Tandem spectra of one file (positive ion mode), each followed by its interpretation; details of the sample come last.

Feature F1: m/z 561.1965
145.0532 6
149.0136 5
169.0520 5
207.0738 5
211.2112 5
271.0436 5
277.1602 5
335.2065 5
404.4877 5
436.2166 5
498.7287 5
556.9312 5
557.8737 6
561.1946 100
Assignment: Ion formula probably C26H34NaO12+. A better scan would help confirm this. Observed at 172 s.

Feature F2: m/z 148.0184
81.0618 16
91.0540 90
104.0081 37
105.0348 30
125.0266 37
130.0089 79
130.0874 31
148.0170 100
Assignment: Formula: undetermined. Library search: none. Observed at 176 s.

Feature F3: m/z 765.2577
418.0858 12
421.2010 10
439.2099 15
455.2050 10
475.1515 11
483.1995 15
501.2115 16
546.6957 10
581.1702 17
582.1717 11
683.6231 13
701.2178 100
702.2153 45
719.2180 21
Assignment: Ion formula probably C34H46NaO18+. Observed at 195 s.
Peaks: 719.2180: C32H40NaO17+ loss of C2H6O

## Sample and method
Organism or sample type: Citrus sinensis
Instrument: maXis 4G
Preparation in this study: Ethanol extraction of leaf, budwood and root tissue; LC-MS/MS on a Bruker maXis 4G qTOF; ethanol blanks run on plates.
Material: Roots
Setting: orchard grove
Health: Sick
Genotype: rootstock Swingle
Strain: Hamlin scion
Extract: ethanol
Disease rating: 3
Dataset: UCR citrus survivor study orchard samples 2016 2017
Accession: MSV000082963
